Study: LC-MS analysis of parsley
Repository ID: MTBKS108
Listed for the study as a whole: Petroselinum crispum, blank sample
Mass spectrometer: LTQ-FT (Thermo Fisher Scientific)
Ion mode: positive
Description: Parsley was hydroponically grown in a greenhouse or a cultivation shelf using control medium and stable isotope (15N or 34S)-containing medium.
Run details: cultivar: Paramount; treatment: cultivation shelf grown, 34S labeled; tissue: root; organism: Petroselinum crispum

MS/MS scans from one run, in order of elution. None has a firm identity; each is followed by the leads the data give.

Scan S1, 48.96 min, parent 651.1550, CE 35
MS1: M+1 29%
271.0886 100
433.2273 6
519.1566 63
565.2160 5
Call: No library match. Ranked ion formulas (unconfirmed): C21H37N2O17P2+, score 0.23.

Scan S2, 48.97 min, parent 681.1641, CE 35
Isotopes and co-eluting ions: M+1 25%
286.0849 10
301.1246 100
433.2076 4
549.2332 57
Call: Best ion formula, uncertain: C30H33O18+. A better scan would help confirm this.

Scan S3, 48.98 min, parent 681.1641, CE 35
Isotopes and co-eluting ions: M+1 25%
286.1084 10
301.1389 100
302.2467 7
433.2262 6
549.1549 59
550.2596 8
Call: Best ion formula, uncertain: C30H33O18+. A better scan would help confirm this. Some main peaks are unassigned, so the spectrum may be mixed.

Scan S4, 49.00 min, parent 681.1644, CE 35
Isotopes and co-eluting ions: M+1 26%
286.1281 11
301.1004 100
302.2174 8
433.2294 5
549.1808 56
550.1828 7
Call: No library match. Ranked ion formulas (unconfirmed): C22H39N2O18P2+, score 0.11.

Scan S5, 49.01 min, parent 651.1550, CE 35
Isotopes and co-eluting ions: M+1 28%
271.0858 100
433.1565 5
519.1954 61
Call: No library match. Ranked ion formulas (unconfirmed): C37H26F3N2O4S+, score 0.24.

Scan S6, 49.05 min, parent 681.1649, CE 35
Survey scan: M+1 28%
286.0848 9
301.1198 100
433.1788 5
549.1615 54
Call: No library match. Ranked ion formulas (unconfirmed): C22H39N2O18P2+, score 0.11.

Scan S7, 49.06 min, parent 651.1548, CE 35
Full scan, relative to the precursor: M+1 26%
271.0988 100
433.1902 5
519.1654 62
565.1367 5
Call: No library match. Ranked ion formulas (unconfirmed): C23H32N4O16P+, score 0.08.

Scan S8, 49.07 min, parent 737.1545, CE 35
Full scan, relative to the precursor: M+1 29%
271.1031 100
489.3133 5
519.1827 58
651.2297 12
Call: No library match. Ranked ion formulas (unconfirmed): C30H34NaO20+, score 0.12.

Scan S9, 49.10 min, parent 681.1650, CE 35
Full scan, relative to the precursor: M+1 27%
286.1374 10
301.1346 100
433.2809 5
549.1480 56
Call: Best ion formula, uncertain: C30H33O18+. A better scan would help confirm this. Some main peaks are unassigned, so the spectrum may be mixed.

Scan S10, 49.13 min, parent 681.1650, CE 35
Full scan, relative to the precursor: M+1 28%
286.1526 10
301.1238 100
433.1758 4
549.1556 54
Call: Best ion formula, uncertain: C30H33O18+. A better scan would help confirm this.

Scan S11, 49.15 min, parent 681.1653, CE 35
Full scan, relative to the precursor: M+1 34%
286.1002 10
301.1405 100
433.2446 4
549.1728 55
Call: Best ion formula, uncertain: C30H33O18+. A better scan would help confirm this.

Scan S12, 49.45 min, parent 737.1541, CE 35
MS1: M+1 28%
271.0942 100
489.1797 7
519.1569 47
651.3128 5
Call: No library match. Ranked ion formulas (unconfirmed): C25H38O23P+, score 0.50; C26H34N4O19P+, score 0.09.

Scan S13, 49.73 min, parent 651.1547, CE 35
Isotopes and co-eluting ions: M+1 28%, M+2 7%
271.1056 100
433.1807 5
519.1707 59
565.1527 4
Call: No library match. Ranked ion formulas (unconfirmed): C23H32N4O16P+, score 0.12.

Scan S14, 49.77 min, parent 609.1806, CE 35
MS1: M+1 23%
315.1382 100 C22H19O2+
477.1365 28
Call: Best ion formula, uncertain: C28H33O15+. Confidence 0.52.

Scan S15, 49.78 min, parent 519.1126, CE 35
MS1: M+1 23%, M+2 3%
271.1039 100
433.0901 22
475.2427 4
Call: Best ion formula, uncertain: C24H23O13+. A better scan would help confirm this.

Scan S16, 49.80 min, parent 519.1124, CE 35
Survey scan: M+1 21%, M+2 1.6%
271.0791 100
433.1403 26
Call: Best ion formula, uncertain: C24H23O13+. A better scan would help confirm this.

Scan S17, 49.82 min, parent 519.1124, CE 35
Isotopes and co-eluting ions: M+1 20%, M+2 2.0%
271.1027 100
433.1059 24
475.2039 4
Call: Best ion formula, uncertain: C24H23O13+. A better scan would help confirm this.

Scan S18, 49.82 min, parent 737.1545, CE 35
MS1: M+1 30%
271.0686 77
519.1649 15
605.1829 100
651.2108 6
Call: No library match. Ranked ion formulas (unconfirmed): C24H39N2O20P2+, score 0.20.

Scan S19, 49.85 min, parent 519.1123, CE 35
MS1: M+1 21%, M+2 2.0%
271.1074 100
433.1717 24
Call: Best ion formula, uncertain: C24H23O13+. A better scan would help confirm this. Some main peaks are unassigned, so the spectrum may be mixed.

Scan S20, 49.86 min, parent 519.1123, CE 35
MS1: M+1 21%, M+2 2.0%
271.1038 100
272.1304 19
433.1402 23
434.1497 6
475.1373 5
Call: Best ion formula, uncertain: C24H23O13+. A better scan would help confirm this.

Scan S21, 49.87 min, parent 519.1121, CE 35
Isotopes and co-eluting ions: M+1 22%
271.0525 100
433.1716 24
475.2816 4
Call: Best ion formula, uncertain: C24H23O13+. A better scan would help confirm this.

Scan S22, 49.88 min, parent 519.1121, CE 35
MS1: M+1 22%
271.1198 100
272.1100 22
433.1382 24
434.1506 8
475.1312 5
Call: Best ion formula, uncertain: C24H23O13+. A better scan would help confirm this.

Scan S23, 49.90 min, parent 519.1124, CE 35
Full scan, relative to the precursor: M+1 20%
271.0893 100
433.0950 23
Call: Best ion formula, uncertain: C24H23O13+. A better scan would help confirm this. Some main peaks are unassigned, so the spectrum may be mixed.

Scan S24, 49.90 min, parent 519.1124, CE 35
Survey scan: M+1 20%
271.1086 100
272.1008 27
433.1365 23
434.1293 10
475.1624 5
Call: Best ion formula, uncertain: C24H23O13+. A better scan would help confirm this. Some main peaks are unassigned, so the spectrum may be mixed.

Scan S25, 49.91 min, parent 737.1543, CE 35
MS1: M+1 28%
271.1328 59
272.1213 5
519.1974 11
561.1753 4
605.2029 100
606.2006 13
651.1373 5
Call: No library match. Ranked ion formulas (unconfirmed): C24H39N2O20P2+, score 0.09.

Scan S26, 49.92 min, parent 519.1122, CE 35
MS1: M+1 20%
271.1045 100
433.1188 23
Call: Best ion formula, uncertain: C24H23O13+. A better scan would help confirm this.

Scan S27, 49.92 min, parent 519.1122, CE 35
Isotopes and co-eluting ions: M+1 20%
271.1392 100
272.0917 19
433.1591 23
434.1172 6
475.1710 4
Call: Best ion formula, uncertain: C24H23O13+. A better scan would help confirm this.

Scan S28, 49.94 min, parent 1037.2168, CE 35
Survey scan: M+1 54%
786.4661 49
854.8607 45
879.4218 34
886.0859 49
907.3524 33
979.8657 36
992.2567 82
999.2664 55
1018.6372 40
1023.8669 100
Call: Best ion formula, uncertain: C48H45O26+. Another ion of the same compound would help confirm this. Some main peaks are unassigned, so the spectrum may be mixed.

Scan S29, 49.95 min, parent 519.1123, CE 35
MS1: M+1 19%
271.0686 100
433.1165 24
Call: Best ion formula, uncertain: C24H23O13+. A better scan would help confirm this.

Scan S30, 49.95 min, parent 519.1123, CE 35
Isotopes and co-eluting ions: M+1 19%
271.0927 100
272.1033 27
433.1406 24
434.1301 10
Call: Best ion formula, uncertain: C24H23O13+. A better scan would help confirm this. Some main peaks are unassigned, so the spectrum may be mixed.
